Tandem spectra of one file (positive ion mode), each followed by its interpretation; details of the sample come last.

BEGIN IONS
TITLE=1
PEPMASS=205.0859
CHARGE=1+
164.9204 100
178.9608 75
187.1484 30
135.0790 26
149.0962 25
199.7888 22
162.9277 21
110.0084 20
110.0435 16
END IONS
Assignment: Likely inorganic or metal-containing ion. This scan alone may not settle the call. Confidence 0.78. RT = 5.3 min

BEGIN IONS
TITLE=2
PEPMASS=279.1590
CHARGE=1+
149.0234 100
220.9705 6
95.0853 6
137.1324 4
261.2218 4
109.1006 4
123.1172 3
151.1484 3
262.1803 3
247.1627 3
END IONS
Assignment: Tentatively Dibutyl phthalate, CCCCOC(=O)c1ccccc1C(=O)OCCCC or a related isomer (C16H22O4, [M+H]+). Likely class: Benzene and substituted derivatives. Confidence 0.50. RT = 5.3 min.
Peak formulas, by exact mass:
  95.0853 C7H11+
  149.0234 C8H5O3+
Structure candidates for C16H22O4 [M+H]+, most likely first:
  Dibutyl phthalate, CCCCOC(=O)c1ccccc1C(=O)OCCCC 0.50
  Diisobutyl phthalate, CC(C)COC(=O)c1ccccc1C(=O)OCC(C)C 0.07
  MEHP, CCCCC(CC)COC(=O)c1ccccc1C(=O)O 0.05
  something else 0.38

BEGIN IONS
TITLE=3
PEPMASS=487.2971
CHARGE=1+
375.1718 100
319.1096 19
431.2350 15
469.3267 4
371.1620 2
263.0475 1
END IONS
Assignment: [M+H]+ of C29H43O4P; best candidate, uncertain: CC(C)(C)c1cc2c(c(C(C)(C)C)c1)OP(=O)(O)Oc1c(cc(C(C)(C)C)cc1C(C)(C)C)C2. Likely class: Organic phosphoric acids and derivatives. Confidence 0.53. RT = 5.5 min.
Peak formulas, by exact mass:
  319.1096 C17H20O4P+
  375.1718 C21H28O4P+
  431.2350 C25H36O4P+ (C4H8 lost)
Structure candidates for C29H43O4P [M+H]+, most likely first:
  CC(C)(C)c1cc2c(c(C(C)(C)C)c1)OP(=O)(O)Oc1c(cc(C(C)(C)C)cc1C(C)(C)C)C2 0.53
  CC(C)(C)c1ccc2c(C(C)(C)C)c1Cc1c(C(C)(C)C)ccc(c1C(C)(C)C)OP(=O)(O)O2 0.04
  COP1(=O)Oc2c(cc(C(C)(C)C)cc2C(C)(C)C)-c2cc(C(C)(C)C)cc(C(C)(C)C)c2O1 0.04
  CC(C)(C)c1cc2c(c(C(C)(C)C)c1)Cc1c(cc(C(C)(C)C)cc1C(C)(C)C)OP(=O)(O)O2 0.04
  something else 0.35

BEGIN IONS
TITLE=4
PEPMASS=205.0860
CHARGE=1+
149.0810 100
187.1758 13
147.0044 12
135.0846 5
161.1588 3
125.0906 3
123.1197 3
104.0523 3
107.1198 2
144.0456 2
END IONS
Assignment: Tentative composition C12H13O3+. This scan alone may not settle the call. Much of the strong signal is not assigned to this ion. RT = 5.5 min

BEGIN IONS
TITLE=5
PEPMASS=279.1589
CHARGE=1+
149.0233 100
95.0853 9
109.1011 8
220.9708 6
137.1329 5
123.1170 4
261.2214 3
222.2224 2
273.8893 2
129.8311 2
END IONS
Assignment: Tentatively Dibutyl phthalate, CCCCOC(=O)c1ccccc1C(=O)OCCCC or a related isomer (C16H22O4, [M+H]+). Likely class: Benzene and substituted derivatives. Confidence 0.51. RT = 5.5 min.
Peak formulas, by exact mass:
  95.0853 C7H11+
  109.1011 C8H13+
  123.1170 C9H15+
  137.1329 C10H17+
  149.0233 C8H5O3+
Structure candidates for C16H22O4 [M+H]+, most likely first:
  Dibutyl phthalate, CCCCOC(=O)c1ccccc1C(=O)OCCCC 0.51
  Diisobutyl phthalate, CC(C)COC(=O)c1ccccc1C(=O)OCC(C)C 0.07
  MEHP, CCCCC(CC)COC(=O)c1ccccc1C(=O)O 0.05
  something else 0.37

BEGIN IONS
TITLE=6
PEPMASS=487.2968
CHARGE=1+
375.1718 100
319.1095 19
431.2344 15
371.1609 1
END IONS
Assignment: [M+H]+ of C29H43O4P; best candidate, uncertain: CC(C)(C)c1cc2c(c(C(C)(C)C)c1)OP(=O)(O)Oc1c(cc(C(C)(C)C)cc1C(C)(C)C)C2. Likely class: Organic phosphoric acids and derivatives. Confidence 0.53. RT = 5.6 min.
Peak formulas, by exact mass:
  319.1095 C17H20O4P+
  375.1718 C21H28O4P+
  431.2344 C25H36O4P+ (C4H8 lost)
Structure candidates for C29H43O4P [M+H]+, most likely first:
  CC(C)(C)c1cc2c(c(C(C)(C)C)c1)OP(=O)(O)Oc1c(cc(C(C)(C)C)cc1C(C)(C)C)C2 0.53
  CC(C)(C)c1ccc2c(C(C)(C)C)c1Cc1c(C(C)(C)C)ccc(c1C(C)(C)C)OP(=O)(O)O2 0.04
  COP1(=O)Oc2c(cc(C(C)(C)C)cc2C(C)(C)C)-c2cc(C(C)(C)C)cc(C(C)(C)C)c2O1 0.04
  CC(C)(C)c1cc2c(c(C(C)(C)C)c1)Cc1c(cc(C(C)(C)C)cc1C(C)(C)C)OP(=O)(O)O2 0.04
  something else 0.35

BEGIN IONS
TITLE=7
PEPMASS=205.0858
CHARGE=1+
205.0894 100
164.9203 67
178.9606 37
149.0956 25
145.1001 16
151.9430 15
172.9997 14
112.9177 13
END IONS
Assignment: Tentative composition C12H13O3+. This scan alone may not settle the call. RT = 5.7 min

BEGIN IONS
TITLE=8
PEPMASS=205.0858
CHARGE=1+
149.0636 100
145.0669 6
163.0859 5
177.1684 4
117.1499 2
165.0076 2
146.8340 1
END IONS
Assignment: Tentative composition C12H13O3+. This scan alone may not settle the call. Much of the strong signal is not assigned to this ion. RT = 5.7 min

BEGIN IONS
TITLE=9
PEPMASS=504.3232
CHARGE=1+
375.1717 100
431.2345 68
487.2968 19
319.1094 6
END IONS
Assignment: Tentative composition C29H47NO4P+. Confidence 0.59. RT = 5.7 min.
Peak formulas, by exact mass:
  319.1094 C17H20O4P+
  375.1717 C21H28O4P+
  431.2345 C25H36O4P+ (C4H11N lost)
  487.2968 C29H44O4P+ (NH3 lost)
Structure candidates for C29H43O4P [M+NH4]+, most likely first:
  CC(C)(C)c1cc2c(c(C(C)(C)C)c1)OP(=O)(O)Oc1c(cc(C(C)(C)C)cc1C(C)(C)C)C2 0.47
  something else 0.53

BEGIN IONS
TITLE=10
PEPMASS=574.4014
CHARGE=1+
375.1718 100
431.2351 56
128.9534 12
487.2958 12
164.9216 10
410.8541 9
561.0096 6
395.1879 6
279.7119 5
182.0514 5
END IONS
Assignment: Ranked ion formulas (unconfirmed): C34H57NO4P+ (44% of fragment height). RT = 5.7 min

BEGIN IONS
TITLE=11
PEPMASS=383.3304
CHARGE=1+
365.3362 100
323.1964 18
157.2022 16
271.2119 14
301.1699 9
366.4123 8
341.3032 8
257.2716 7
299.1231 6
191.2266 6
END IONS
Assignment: Tentative composition C27H43O+. This scan alone may not settle the call. Much of the strong signal is not assigned to this ion. RT = 5.8 min

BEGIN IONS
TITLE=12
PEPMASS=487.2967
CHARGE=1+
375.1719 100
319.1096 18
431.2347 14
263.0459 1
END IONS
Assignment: [M+H]+ of C29H43O4P; best candidate, uncertain: CC(C)(C)c1cc2c(c(C(C)(C)C)c1)OP(=O)(O)Oc1c(cc(C(C)(C)C)cc1C(C)(C)C)C2. Likely class: Organic phosphoric acids and derivatives. Confidence 0.54. RT = 5.8 min.
Peak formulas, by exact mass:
  319.1096 C17H20O4P+
  375.1719 C21H28O4P+
  431.2347 C25H36O4P+ (C4H8 lost)
Structure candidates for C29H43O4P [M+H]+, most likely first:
  CC(C)(C)c1cc2c(c(C(C)(C)C)c1)OP(=O)(O)Oc1c(cc(C(C)(C)C)cc1C(C)(C)C)C2 0.54
  CC(C)(C)c1ccc2c(C(C)(C)C)c1Cc1c(C(C)(C)C)ccc(c1C(C)(C)C)OP(=O)(O)O2 0.04
  COP1(=O)Oc2c(cc(C(C)(C)C)cc2C(C)(C)C)-c2cc(C(C)(C)C)cc(C(C)(C)C)c2O1 0.04
  CC(C)(C)c1cc2c(c(C(C)(C)C)c1)Cc1c(cc(C(C)(C)C)cc1C(C)(C)C)OP(=O)(O)O2 0.04
  something else 0.34

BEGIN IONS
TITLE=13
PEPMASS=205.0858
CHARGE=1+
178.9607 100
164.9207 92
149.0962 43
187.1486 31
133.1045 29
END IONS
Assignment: Likely inorganic or metal-containing ion. This scan alone may not settle the call. Confidence 0.78. RT = 5.8 min

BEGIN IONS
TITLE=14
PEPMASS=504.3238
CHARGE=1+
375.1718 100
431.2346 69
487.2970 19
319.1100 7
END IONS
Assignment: Tentative composition C29H47NO4P+. Confidence 0.59. RT = 5.8 min.
Peak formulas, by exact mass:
  319.1100 C17H20O4P+
  375.1718 C21H28O4P+
  431.2346 C25H36O4P+ (C4H11N lost)
  487.2970 C29H44O4P+ (NH3 lost)
Structure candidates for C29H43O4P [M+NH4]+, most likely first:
  CC(C)(C)c1cc2c(c(C(C)(C)C)c1)OP(=O)(O)Oc1c(cc(C(C)(C)C)cc1C(C)(C)C)C2 0.47
  something else 0.53

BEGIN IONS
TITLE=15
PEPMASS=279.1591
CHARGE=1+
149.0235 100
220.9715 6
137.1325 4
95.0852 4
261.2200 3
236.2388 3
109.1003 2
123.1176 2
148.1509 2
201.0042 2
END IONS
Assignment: Tentatively Dibutyl phthalate, CCCCOC(=O)c1ccccc1C(=O)OCCCC or a related isomer (C16H22O4, [M+H]+). Likely class: Benzene and substituted derivatives. Confidence 0.51. RT = 5.9 min.
Peak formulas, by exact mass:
  95.0852 C7H11+
  137.1325 C10H17+
  149.0235 C8H5O3+
Structure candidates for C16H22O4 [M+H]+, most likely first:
  Dibutyl phthalate, CCCCOC(=O)c1ccccc1C(=O)OCCCC 0.51
  Diisobutyl phthalate, CC(C)COC(=O)c1ccccc1C(=O)OCC(C)C 0.07
  MEHP, CCCCC(CC)COC(=O)c1ccccc1C(=O)O 0.05
  something else 0.37

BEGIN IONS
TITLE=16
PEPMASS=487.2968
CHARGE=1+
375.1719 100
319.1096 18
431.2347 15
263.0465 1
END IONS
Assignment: [M+H]+ of C29H43O4P; best candidate, uncertain: CC(C)(C)c1cc2c(c(C(C)(C)C)c1)OP(=O)(O)Oc1c(cc(C(C)(C)C)cc1C(C)(C)C)C2. Likely class: Organic phosphoric acids and derivatives. Confidence 0.54. RT = 5.9 min.
Peak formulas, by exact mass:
  319.1096 C17H20O4P+
  375.1719 C21H28O4P+
  431.2347 C25H36O4P+ (C4H8 lost)
Structure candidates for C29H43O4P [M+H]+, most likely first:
  CC(C)(C)c1cc2c(c(C(C)(C)C)c1)OP(=O)(O)Oc1c(cc(C(C)(C)C)cc1C(C)(C)C)C2 0.54
  CC(C)(C)c1ccc2c(C(C)(C)C)c1Cc1c(C(C)(C)C)ccc(c1C(C)(C)C)OP(=O)(O)O2 0.04
  COP1(=O)Oc2c(cc(C(C)(C)C)cc2C(C)(C)C)-c2cc(C(C)(C)C)cc(C(C)(C)C)c2O1 0.04
  CC(C)(C)c1cc2c(c(C(C)(C)C)c1)Cc1c(cc(C(C)(C)C)cc1C(C)(C)C)OP(=O)(O)O2 0.04
  something else 0.34

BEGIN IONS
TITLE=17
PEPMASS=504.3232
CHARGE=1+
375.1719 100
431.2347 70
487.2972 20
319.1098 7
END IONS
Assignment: Tentative composition C29H47NO4P+. Confidence 0.59. RT = 6.1 min.
Peak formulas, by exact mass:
  319.1098 C17H20O4P+
  375.1719 C21H28O4P+
  431.2347 C25H36O4P+ (C4H11N lost)
  487.2972 C29H44O4P+ (NH3 lost)
Structure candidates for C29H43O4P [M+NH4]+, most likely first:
  CC(C)(C)c1cc2c(c(C(C)(C)C)c1)OP(=O)(O)Oc1c(cc(C(C)(C)C)cc1C(C)(C)C)C2 0.47
  something else 0.53

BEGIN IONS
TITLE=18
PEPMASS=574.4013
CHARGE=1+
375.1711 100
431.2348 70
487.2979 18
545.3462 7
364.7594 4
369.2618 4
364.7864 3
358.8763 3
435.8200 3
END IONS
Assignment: Ranked ion formulas (unconfirmed): C34H57NO4P+ (66% of fragment height). RT = 6.2 min

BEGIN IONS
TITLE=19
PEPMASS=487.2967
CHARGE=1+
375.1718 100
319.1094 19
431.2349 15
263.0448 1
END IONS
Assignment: [M+H]+ of C29H43O4P; best candidate, uncertain: CC(C)(C)c1cc2c(c(C(C)(C)C)c1)OP(=O)(O)Oc1c(cc(C(C)(C)C)cc1C(C)(C)C)C2. Likely class: Organic phosphoric acids and derivatives. Confidence 0.54. RT = 6.2 min.
Peak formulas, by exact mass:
  319.1094 C17H20O4P+
  375.1718 C21H28O4P+
  431.2349 C25H36O4P+ (C4H8 lost)
Structure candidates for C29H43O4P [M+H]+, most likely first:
  CC(C)(C)c1cc2c(c(C(C)(C)C)c1)OP(=O)(O)Oc1c(cc(C(C)(C)C)cc1C(C)(C)C)C2 0.54
  CC(C)(C)c1ccc2c(C(C)(C)C)c1Cc1c(C(C)(C)C)ccc(c1C(C)(C)C)OP(=O)(O)O2 0.04
  COP1(=O)Oc2c(cc(C(C)(C)C)cc2C(C)(C)C)-c2cc(C(C)(C)C)cc(C(C)(C)C)c2O1 0.04
  CC(C)(C)c1cc2c(c(C(C)(C)C)c1)Cc1c(cc(C(C)(C)C)cc1C(C)(C)C)OP(=O)(O)O2 0.04
  something else 0.34

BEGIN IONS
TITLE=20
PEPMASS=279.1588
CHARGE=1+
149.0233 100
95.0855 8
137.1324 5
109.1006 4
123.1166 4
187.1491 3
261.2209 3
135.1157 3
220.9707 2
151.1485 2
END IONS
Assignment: Tentatively Dibutyl phthalate, CCCCOC(=O)c1ccccc1C(=O)OCCCC or a related isomer (C16H22O4, [M+H]+). Likely class: Benzene and substituted derivatives. Confidence 0.50. RT = 6.3 min.
Peak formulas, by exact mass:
  95.0855 C7H11+
  109.1006 C8H13+
  137.1324 C10H17+
  149.0233 C8H5O3+
Structure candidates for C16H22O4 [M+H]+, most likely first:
  Dibutyl phthalate, CCCCOC(=O)c1ccccc1C(=O)OCCCC 0.50
  Diisobutyl phthalate, CC(C)COC(=O)c1ccccc1C(=O)OCC(C)C 0.07
  MEHP, CCCCC(CC)COC(=O)c1ccccc1C(=O)O 0.05
  something else 0.38

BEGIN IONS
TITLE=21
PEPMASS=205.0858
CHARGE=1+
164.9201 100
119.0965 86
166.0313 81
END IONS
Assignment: Tentative composition C12H13O3+. This scan alone may not settle the call. RT = 6.3 min

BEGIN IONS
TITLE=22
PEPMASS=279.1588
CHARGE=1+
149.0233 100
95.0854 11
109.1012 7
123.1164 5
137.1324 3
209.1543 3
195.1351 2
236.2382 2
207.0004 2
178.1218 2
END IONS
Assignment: Tentatively Dibutyl phthalate, CCCCOC(=O)c1ccccc1C(=O)OCCCC or a related isomer (C16H22O4, [M+H]+). Likely class: Benzene and substituted derivatives. Confidence 0.51. RT = 6.4 min.
Peak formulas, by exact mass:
  95.0854 C7H11+
  109.1012 C8H13+
  123.1164 C9H15+
  149.0233 C8H5O3+
Structure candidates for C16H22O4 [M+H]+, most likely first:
  Dibutyl phthalate, CCCCOC(=O)c1ccccc1C(=O)OCCCC 0.51
  Diisobutyl phthalate, CC(C)COC(=O)c1ccccc1C(=O)OCC(C)C 0.07
  MEHP, CCCCC(CC)COC(=O)c1ccccc1C(=O)O 0.05
  something else 0.37

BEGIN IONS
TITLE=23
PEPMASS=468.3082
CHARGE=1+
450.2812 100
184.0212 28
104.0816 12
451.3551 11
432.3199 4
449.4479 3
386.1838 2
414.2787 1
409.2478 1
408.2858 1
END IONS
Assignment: The ion is C22H47NO7P+. This scan alone may not settle the call. Much of the strong signal is not assigned to this ion. RT = 6.5 min

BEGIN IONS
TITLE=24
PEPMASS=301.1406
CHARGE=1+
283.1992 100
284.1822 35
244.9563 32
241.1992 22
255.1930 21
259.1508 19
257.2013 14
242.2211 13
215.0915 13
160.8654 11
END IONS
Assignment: The ion is C16H22NaO4+. Another ion of the same compound would help confirm this. Much of the strong signal is not assigned to this ion. RT = 6.5 min

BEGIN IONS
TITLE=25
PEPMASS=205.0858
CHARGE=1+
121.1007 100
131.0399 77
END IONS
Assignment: Tentative composition C12H13O3+. This scan alone may not settle the call. Confidence 0.70. RT = 6.7 min.
Peak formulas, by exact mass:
  121.1007 C9H13+ (C3O3 lost)

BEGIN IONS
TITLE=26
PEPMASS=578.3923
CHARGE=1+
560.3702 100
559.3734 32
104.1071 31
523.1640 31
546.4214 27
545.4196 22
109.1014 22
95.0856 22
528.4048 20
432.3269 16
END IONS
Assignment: Small ions: 109.1014 C8H13+, 104.1071 C5H14NO+, 95.0856 C7H11+. Commonly read as 104.1071 (choline), though other structures fit. RT = 6.7 min

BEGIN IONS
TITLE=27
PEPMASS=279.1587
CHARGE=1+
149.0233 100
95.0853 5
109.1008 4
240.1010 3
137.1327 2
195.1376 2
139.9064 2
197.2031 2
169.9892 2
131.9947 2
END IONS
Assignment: Tentatively Dibutyl phthalate, CCCCOC(=O)c1ccccc1C(=O)OCCCC or a related isomer (C16H22O4, [M+H]+). Likely class: Benzene and substituted derivatives. Confidence 0.52. RT = 6.8 min.
Peak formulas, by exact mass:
  95.0853 C7H11+
  109.1008 C8H13+
  149.0233 C8H5O3+
Structure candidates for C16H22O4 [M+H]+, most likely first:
  Dibutyl phthalate, CCCCOC(=O)c1ccccc1C(=O)OCCCC 0.52
  Diisobutyl phthalate, CC(C)COC(=O)c1ccccc1C(=O)OCC(C)C 0.07
  MEHP, CCCCC(CC)COC(=O)c1ccccc1C(=O)O 0.05
  something else 0.36

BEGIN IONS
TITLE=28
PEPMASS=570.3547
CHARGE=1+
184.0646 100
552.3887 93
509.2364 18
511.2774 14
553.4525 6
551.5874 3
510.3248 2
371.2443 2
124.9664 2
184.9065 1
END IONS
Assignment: The ion is C30H53NO7P+. This scan alone may not settle the call. RT = 6.8 min

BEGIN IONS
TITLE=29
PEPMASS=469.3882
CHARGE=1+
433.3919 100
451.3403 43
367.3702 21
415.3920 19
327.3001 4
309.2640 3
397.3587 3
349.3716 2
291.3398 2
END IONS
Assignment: Tentative composition C28H53O5+. This scan alone may not settle the call. RT = 6.9 min

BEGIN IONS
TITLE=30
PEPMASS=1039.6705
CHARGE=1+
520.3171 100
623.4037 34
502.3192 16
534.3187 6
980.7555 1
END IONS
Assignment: Tentative composition C52H101N2O14P2+. This scan alone may not settle the call. Much of the strong signal is not assigned to this ion. RT = 6.9 min

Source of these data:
Sample origin: Homo sapiens
Instrument: LTQ Velos ETD
Sample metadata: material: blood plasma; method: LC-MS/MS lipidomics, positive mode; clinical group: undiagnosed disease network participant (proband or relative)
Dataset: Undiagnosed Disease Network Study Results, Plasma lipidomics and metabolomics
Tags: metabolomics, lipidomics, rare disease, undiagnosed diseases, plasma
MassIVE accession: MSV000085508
